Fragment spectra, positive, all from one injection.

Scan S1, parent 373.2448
70.065	11	C4H8N+
72.081	17	C4H10N+
83.060	11	C4H7N2+
84.044	14	C4H6NO+
84.081	17	C5H10N+
86.096	100	C5H12N+
101.071	6	C4H9N2O+
129.066	23	C5H9N2O2+
129.102	14	C6H13N2O+
132.102	67	C6H14NO2+
143.118	10	C7H15N2O+
157.134	9	C8H17N2O+
169.133	7	C9H17N2O+
171.113	9	C8H15N2O2+
185.129	5	C9H17N2O2+ (loss of C8H16N2O3)
196.144	56	C10H18N3O+ (loss of C7H15NO4)
197.129	43	C10H17N2O2+ (loss of C7H16N2O3)
203.139	7	C9H19N2O3+ (loss of C8H14N2O2)
214.155	26	C10H20N3O2+ (loss of C7H13NO3)
224.139	20	C11H18N3O2+ (loss of C6H15NO3)
242.150	11	C11H20N3O3+ (loss of C6H13NO2)
355.234	21	C17H31N4O4+ (loss of H2O)
What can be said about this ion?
Tentatively Gln-Leu-Ile, CCC(C)C(NC(=O)C(CC(C)C)NC(=O)C(N)CCC(N)=O)C(=O)O or a related isomer (C17H32N4O5, [M+H]+). It comes off at 2.4 min.
Ranked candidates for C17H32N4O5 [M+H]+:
  Gln-Ile-Leu, CCC(C)C(NC(=O)C(N)CCC(N)=O)C(=O)NC(CC(C)C)C(=O)O: 0.08
  Gln-Leu-Ile, CCC(C)C(NC(=O)C(CC(C)C)NC(=O)C(N)CCC(N)=O)C(=O)O: 0.05
  Gln-Leu-Leu, CC(C)CC(NC(=O)C(CC(C)C)NC(=O)C(N)CCC(N)=O)C(=O)O: 0.05
  none of these: 0.82

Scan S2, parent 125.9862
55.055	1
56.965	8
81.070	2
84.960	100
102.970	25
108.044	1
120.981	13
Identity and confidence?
Likely calcium adduct ion: CaC3H4NO2+. It comes off at 2.6 min.

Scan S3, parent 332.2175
60.045	6	C2H6NO+
69.070	1
70.065	2
72.081	3
84.081	3
86.096	36	C5H12N+
87.055	7	C3H7N2O+
87.100	1
105.066	1
110.071	1
120.081	3
128.107	6	C7H14NO+
129.102	2
132.102	4	C6H14NO2+
136.076	1
149.060	2
173.129	100	C8H17N2O2+ (loss of C7H13NO3)
174.132	4
201.123	17	C9H17N2O3+ (loss of C6H13NO2)
245.186	1
What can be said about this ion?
Tentatively Ser-Ile-Leu, CCC(C)C(NC(=O)C(N)CO)C(=O)NC(CC(C)C)C(=O)O or a related isomer (C15H29N3O5, [M+H]+). Class: Carboxylic acids and derivatives. It comes off at 2.6 min.
Ranked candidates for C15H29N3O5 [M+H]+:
  Ser-Ile-Ile, CCC(C)C(NC(=O)C(NC(=O)C(N)CO)C(C)CC)C(=O)O: 0.16
  Ser-Ile-Leu, CCC(C)C(NC(=O)C(N)CO)C(=O)NC(CC(C)C)C(=O)O: 0.10
  Ser-Leu-Leu, CC(C)CC(NC(=O)C(CC(C)C)NC(=O)C(N)CO)C(=O)O: 0.04
  Ser-Leu-Ile, CCC(C)C(NC(=O)C(CC(C)C)NC(=O)C(N)CO)C(=O)O: 0.04
  none of these: 0.66

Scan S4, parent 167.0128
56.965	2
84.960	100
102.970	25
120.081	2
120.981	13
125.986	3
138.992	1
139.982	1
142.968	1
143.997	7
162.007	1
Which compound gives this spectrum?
Reads as inorganic or metal-containing ion. It comes off at 2.8 min.

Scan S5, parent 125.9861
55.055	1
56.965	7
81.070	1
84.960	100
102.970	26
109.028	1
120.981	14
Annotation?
Likely calcium adduct ion: CaC3H4NO2+. It comes off at 2.8 min.

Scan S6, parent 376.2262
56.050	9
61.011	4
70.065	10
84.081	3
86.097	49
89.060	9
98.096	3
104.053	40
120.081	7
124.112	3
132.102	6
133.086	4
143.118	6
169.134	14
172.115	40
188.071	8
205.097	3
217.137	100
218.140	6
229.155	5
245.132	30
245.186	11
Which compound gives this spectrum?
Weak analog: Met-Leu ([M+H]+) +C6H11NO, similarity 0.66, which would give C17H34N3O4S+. Tentative formulas, best first: C17H34N3O4S+, score 0.51. Top candidate: [M+H]+ of C17H33N3O4S. Under C17H34N3O4S+: assigned ions: 245.186 C12H25N2O3+, 245.132 C11H21N2O2S+, 229.155 C11H21N2O3+, 217.137 C10H21N2OS+, 188.071 C11H10NO2+, 172.115 C9H18NS+, 169.134 C9H17N2O+, 143.118 C7H15N2O+, 132.102 C6H14NO2+, 120.081 C8H10N+, 104.053 C4H10NS+, 86.097 C5H12N+, 70.065 C4H8N+, 56.050 C3H6N+. It comes off at 3.1 min.

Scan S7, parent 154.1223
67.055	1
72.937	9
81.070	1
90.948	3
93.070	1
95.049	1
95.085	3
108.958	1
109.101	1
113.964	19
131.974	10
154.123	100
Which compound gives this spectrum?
Ion formula C9H16NO+; adduct and structure open. It comes off at 3.6 min.

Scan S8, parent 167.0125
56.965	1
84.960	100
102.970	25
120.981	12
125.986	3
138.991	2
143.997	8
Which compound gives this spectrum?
Reads as inorganic or metal-containing ion. It comes off at 3.8 min.

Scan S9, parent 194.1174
58.066	15	C3H8N+ (loss of C8H8O2)
59.050	1
89.060	7
95.086	1
107.049	1
109.958	1
116.968	1
121.101	1
130.016	1
133.087	1
135.044	47	C8H7O2+ (loss of C3H9N)
136.047	1
138.066	5
141.970	1
142.978	1
149.059	1
149.096	1
151.051	1
153.948	1
154.123	10
170.973	4
194.117	100	C11H16NO2+ (precursor)
Identity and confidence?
[M]+ of C11H16NO2; best candidate, uncertain: (4-carboxyphenyl)methyl-trimethylazanium, C[N+](C)(C)Cc1ccc(C(=O)O)cc1. It comes off at 3.9 min.
Ranked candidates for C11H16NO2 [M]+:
  (4-carboxyphenyl)methyl-trimethylazanium, C[N+](C)(C)Cc1ccc(C(=O)O)cc1: 0.54
  (3-carboxyphenyl)methyl-trimethylazanium, C[N+](C)(C)Cc1cccc(C(=O)O)c1: 0.06
  none of these: 0.40

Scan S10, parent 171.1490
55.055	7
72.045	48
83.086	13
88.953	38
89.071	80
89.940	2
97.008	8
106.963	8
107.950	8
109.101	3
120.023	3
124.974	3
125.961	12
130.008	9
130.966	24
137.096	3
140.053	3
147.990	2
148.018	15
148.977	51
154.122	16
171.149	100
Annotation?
Ion formula C9H19N2O+; adduct and structure open. It comes off at 4.0 min.

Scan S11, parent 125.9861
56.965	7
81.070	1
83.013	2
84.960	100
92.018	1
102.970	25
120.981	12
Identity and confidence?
Likely calcium adduct ion: CaC3H4NO2+. It comes off at 4.0 min.

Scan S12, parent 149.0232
65.039	1
67.935	2
81.070	2
86.026	2
87.044	2
93.033	2	C6H5O+ (loss of C2O2)
93.070	2
97.008	2
99.003	7
105.034	39	C7H5O+ (loss of CO2)
105.070	2
116.966	2
121.029	20	C7H5O2+ (loss of CO)
121.064	2
122.019	29
126.972	3
132.004	7
133.089	2
140.952	2
149.024	100	C8H5O3+ (precursor)
What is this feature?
Ion formula C8H5O3+; adduct and structure open. This scan alone may not settle the call. It comes off at 4.0 min.

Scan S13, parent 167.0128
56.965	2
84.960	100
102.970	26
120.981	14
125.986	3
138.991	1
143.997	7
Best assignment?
Reads as inorganic or metal-containing ion. It comes off at 4.1 min.

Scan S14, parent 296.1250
57.070	3	C4H9+
65.067	3
67.054	4	C5H7+
69.070	4	C5H9+
71.086	6	C5H11+
79.054	6	C6H7+
81.070	12	C6H9+
83.085	7	C6H11+
84.960	4
93.070	6	C7H9+
95.085	7	C7H11+
107.086	7	C8H11+ (loss of C8H8NNaO3)
109.101	5	C8H13+ (loss of C8H6NNaO3)
149.133	3	C11H17+ (loss of C5H2NNaO3)
151.112	4	C10H15O+ (loss of C6H4NNaO2)
153.128	3	C10H17O+ (loss of C6H2NNaO2)
210.038	4
232.929	31
250.938	21
277.216	6
296.125	100	C16H19NNaO3+ (precursor)
Best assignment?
Ion formula C16H19NNaO3+; adduct and structure open. This ion alone may not settle the call. It comes off at 4.1 min.

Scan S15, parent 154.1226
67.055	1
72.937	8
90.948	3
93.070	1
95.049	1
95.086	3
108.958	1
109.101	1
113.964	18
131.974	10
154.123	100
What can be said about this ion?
Ion formula C9H16NO+; adduct and structure open. It comes off at 4.1 min.

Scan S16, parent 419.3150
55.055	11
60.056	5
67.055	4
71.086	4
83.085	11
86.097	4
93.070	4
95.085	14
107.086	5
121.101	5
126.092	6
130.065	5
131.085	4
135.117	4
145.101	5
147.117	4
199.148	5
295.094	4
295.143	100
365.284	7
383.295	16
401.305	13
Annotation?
Ion formula C26H43O4+; adduct and structure open. Some main peaks are unassigned, so the spectrum may be mixed. It comes off at 4.3 min.

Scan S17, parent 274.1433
69.070	5	C5H9+
84.081	4	C5H10N+ (loss of C11H10O3)
86.096	18	C5H12N+ (loss of C11H8O3)
105.070	1
112.076	10	C6H10NO+ (loss of C10H10O2)
115.054	4	C9H7+ (loss of C7H13NO3)
123.044	13	C7H7O2+ (loss of C9H13NO)
133.065	5	C9H9O+ (loss of C7H11NO2)
143.049	3
147.044	10	C9H7O2+ (loss of C7H13NO)
150.092	1
151.099	3
152.107	10	C9H14NO+ (loss of C7H6O2)
161.060	12	C10H9O2+ (loss of C6H11NO)
171.044	8	C11H7O2+ (loss of C5H13NO)
189.055	100	C11H9O3+ (loss of C5H11N)
190.058	6
197.154	1
203.107	1
274.143	98	C16H20NO3+ (precursor)
What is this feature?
[M+H]+ of C16H19NO3; best candidate, uncertain: O=C(C=CC=Cc1ccc(O)c(O)c1)N1CCCCC1. Class: Piperidines. It comes off at 4.3 min.
Ranked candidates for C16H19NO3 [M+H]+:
  O=C(C=CC=Cc1ccc(O)c(O)c1)N1CCCCC1: 0.66
  none of these: 0.34

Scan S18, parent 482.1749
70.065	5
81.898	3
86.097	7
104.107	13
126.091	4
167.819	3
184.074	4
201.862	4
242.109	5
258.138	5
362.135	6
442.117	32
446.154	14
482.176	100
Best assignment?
Mass differences fit 2 H2O to 446.154. By mass alone: 126.091 C7H12NO+, 104.107 C5H14NO+, 86.097 C5H12N+, 70.065 C4H8N+. It comes off at 4.4 min.

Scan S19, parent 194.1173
58.066	16	C3H8N+ (loss of C8H8O2)
59.049	1
89.060	5
93.070	1
107.049	1
109.959	1
111.968	1
130.017	1
133.086	2
135.044	49	C8H7O2+ (loss of C3H9N)
136.048	2
138.056	1
138.066	4
141.970	1
142.978	1
149.061	1
154.123	10
170.960	1
170.974	3
176.107	1
179.828	1
194.117	100	C11H16NO2+ (precursor)
Identity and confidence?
[M]+ of C11H16NO2; best candidate, uncertain: (4-carboxyphenyl)methyl-trimethylazanium, C[N+](C)(C)Cc1ccc(C(=O)O)cc1. It comes off at 4.5 min.
Ranked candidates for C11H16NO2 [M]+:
  (4-carboxyphenyl)methyl-trimethylazanium, C[N+](C)(C)Cc1ccc(C(=O)O)cc1: 0.55
  (3-carboxyphenyl)methyl-trimethylazanium, C[N+](C)(C)Cc1cccc(C(=O)O)c1: 0.06
  none of these: 0.39

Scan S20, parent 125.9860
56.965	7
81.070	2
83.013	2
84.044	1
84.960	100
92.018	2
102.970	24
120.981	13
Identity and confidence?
Likely calcium adduct ion: CaC3H4NO2+. It comes off at 4.5 min.

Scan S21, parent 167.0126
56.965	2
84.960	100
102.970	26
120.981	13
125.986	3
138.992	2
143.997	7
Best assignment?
Reads as inorganic or metal-containing ion. It comes off at 4.6 min.

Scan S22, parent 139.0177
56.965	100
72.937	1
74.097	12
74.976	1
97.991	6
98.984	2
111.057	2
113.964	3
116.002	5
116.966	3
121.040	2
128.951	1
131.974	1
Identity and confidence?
Reads as inorganic or metal-containing ion. It comes off at 4.6 min.

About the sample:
Organism or sample type: Homo sapiens
MS platform: Q Exactive
This injection: material: stool; treatment: stored dry (no buffer); method: C18 RP UHPLC positive, Q Exactive
Title: Neurogerm Core buffer-stored samples.
Accession: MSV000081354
